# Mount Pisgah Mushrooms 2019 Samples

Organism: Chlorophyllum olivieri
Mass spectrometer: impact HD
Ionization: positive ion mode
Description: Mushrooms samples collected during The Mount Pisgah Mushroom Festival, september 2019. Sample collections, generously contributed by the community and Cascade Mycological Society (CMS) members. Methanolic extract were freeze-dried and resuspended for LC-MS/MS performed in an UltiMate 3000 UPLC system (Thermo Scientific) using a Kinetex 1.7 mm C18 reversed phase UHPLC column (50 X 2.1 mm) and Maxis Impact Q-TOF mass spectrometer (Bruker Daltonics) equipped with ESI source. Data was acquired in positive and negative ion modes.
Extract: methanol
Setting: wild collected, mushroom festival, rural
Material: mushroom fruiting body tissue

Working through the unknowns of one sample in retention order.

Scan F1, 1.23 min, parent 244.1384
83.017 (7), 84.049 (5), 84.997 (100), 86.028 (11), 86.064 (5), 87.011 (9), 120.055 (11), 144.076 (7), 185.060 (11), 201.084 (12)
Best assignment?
Low-mass fragments fit 144.076 C5H10N3O2+. No formula scored well. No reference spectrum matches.

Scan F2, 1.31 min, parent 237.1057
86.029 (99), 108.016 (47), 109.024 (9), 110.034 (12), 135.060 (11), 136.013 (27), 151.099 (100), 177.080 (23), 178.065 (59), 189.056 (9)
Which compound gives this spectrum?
No formula scored well. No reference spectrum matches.

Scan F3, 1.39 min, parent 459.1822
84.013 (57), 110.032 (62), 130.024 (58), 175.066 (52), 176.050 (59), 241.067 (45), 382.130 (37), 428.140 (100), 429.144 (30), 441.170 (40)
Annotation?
Mass differences fit H2O to 441.170, CH5N to 428.140. No formula scored well. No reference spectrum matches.

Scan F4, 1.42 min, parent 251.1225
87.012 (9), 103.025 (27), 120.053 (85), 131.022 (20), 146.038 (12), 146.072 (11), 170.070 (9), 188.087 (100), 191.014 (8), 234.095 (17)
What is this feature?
Mass differences fit NH3 to 234.095. No formula scored well. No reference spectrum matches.

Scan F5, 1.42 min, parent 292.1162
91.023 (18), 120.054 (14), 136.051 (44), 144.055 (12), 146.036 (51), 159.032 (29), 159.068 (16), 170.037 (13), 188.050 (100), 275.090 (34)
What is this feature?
Mass differences fit NH3 to 275.090. Low-mass fragments fit 144.055 C8H6N3+. No formula scored well. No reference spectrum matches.

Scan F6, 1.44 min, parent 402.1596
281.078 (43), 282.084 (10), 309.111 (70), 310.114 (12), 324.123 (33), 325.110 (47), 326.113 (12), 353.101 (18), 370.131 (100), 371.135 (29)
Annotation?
No formula scored well. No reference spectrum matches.

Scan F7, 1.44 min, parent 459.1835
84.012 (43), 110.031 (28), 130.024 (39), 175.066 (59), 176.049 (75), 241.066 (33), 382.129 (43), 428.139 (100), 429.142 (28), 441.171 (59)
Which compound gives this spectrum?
Mass differences fit H2O to 441.171, CH5N to 428.139. No formula scored well. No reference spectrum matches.

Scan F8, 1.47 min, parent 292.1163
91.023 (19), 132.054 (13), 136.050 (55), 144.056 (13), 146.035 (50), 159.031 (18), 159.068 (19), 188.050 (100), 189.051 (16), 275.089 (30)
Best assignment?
Mass differences fit NH3 to 275.089. Formula candidates: C11H22N3O2S2+, score 0.10. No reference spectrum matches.

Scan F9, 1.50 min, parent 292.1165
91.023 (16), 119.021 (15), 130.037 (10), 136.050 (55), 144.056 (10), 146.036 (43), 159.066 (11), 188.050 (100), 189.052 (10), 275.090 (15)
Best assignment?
Mass differences fit NH3 to 275.090. Low-mass fragments fit 144.056 C8H6N3+. Formula candidates: C11H22N3O2S2+, score 0.09. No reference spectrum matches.

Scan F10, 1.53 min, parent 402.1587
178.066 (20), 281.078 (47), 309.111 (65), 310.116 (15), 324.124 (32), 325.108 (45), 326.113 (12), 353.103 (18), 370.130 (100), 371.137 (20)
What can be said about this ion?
Mass differences fit CH4O to 370.130. No formula scored well. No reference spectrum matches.

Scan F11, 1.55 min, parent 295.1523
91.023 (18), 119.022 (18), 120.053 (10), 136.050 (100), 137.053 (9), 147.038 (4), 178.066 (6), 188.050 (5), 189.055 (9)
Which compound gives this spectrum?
No formula scored well. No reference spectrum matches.

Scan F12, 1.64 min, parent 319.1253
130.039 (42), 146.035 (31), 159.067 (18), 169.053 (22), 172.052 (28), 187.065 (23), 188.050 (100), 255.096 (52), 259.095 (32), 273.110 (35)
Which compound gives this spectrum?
Low-mass fragments fit 130.039 C7H4N3+. No formula scored well. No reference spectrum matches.

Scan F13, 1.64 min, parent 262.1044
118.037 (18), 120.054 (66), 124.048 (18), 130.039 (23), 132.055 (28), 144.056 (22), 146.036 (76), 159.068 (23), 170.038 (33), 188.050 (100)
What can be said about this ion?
Best ion formula, uncertain: C10H12N7O2+. A better scan would help confirm this.

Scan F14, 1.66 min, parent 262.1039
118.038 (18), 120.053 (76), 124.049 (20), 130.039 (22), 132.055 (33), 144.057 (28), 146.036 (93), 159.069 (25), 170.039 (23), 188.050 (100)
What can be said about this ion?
Best ion formula, uncertain: C10H12N7O2+. A better scan would help confirm this. Some main peaks are unassigned, so the spectrum may be mixed.

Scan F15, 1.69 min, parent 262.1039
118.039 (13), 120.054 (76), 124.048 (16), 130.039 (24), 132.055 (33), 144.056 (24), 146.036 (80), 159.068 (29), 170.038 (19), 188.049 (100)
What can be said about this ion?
Best ion formula, uncertain: C10H12N7O2+. A better scan would help confirm this.

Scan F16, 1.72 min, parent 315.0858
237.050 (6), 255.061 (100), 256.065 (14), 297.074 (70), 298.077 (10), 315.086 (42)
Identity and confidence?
Likely formula C17H14O6 ([M+H]+, ion C17H15O6+). Some main peaks are unassigned, so the spectrum may be mixed.

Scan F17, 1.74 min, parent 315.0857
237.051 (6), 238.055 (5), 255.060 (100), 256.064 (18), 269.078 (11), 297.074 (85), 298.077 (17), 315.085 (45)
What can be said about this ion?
Likely formula C17H14O6 ([M+H]+, ion C17H15O6+).

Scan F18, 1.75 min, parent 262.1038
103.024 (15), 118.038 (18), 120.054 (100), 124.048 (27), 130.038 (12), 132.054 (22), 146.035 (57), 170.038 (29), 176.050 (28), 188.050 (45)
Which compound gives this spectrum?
Best ion formula, uncertain: C10H12N7O2+. A better scan would help confirm this. Some main peaks are unassigned, so the spectrum may be mixed.

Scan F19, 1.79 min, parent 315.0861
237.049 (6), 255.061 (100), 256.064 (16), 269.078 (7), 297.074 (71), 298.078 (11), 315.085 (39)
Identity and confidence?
Likely formula C17H14O6 ([M+H]+, ion C17H15O6+). Some main peaks are unassigned, so the spectrum may be mixed.

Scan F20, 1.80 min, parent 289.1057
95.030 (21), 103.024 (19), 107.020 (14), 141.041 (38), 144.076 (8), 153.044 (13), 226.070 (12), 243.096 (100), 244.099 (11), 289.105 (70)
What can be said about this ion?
Low-mass fragments fit 144.076 C5H10N3O2+. No formula scored well. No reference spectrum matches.

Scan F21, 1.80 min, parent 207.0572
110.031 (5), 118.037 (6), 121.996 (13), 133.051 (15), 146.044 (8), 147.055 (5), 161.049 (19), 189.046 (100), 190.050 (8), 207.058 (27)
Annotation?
Mass differences fit H2O to 189.046. Formula candidates: C11H12O2P+, score 0.49. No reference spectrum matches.

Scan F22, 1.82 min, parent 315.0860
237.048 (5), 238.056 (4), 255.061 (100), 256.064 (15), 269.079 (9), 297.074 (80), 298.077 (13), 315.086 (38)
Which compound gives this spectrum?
Likely formula C17H14O6 ([M+H]+, ion C17H15O6+). Some main peaks are unassigned, so the spectrum may be mixed.

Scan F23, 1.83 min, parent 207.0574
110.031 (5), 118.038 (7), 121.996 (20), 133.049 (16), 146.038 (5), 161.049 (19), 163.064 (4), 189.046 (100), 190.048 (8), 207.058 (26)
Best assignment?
Mass differences fit H2O to 189.046. Formula candidates: C11H12O2P+, score 0.24. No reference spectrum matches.

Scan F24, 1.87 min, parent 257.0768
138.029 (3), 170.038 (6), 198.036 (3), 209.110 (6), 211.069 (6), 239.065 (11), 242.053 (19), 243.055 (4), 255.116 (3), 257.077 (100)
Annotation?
Mass differences fit H2O to 239.065. Low-mass fragments fit 138.029 C5H4N3O2+. No formula scored well. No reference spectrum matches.

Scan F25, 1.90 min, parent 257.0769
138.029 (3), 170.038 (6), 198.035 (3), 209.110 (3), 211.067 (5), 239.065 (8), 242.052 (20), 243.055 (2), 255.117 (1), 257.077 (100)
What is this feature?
Mass differences fit H2O to 239.065. Low-mass fragments fit 138.029 C5H4N3O2+. No formula scored well. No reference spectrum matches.

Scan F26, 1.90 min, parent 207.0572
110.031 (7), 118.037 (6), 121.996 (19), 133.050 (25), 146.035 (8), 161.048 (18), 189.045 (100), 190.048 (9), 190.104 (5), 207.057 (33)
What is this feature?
Mass differences fit H2O to 189.045. Formula candidates: C11H12O2P+, score 0.39. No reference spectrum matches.

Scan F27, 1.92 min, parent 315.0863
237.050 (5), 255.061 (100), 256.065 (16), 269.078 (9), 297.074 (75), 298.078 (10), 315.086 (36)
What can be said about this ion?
Likely formula C17H14O6 ([M+H]+, ion C17H15O6+). Some main peaks are unassigned, so the spectrum may be mixed.

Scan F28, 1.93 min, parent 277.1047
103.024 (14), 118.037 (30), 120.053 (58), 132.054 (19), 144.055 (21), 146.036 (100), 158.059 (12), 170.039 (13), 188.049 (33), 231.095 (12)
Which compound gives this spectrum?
Probably not a sample metabolite as such: calcium adduct ion, CaC13H21N2S+.

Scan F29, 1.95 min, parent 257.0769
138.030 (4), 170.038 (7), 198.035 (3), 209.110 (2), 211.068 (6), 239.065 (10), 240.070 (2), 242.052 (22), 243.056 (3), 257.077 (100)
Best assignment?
Mass differences fit H2O to 239.065. Low-mass fragments fit 138.030 C5H4N3O2+. No formula scored well. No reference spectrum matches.

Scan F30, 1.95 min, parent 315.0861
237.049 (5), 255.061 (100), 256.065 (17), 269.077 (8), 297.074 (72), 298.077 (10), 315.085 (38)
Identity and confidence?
Likely formula C17H14O6 ([M+H]+, ion C17H15O6+). Some main peaks are unassigned, so the spectrum may be mixed.

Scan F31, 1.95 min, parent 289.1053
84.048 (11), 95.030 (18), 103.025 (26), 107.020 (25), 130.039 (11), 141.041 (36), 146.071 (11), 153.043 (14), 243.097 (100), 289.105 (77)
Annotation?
Low-mass fragments fit 146.071 C8H8N3+, 130.039 C7H4N3+. No formula scored well. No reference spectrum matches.

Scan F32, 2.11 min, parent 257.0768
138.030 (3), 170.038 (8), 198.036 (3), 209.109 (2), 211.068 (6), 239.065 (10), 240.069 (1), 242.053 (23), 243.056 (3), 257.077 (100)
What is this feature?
Mass differences fit H2O to 239.065. Low-mass fragments fit 138.030 C5H4N3O2+. No formula scored well. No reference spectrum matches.

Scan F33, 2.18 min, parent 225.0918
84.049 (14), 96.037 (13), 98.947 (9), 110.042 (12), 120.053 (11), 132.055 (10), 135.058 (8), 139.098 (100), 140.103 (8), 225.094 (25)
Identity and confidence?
Low-mass fragments fit 132.055 C7H6N3+. No formula scored well. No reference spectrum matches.

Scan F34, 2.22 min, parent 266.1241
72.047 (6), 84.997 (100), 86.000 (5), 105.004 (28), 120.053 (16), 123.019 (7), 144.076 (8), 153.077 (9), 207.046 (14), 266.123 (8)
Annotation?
Low-mass fragments fit 144.076 C5H10N3O2+, 123.019 C5H3N2O2+. No formula scored well. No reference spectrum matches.
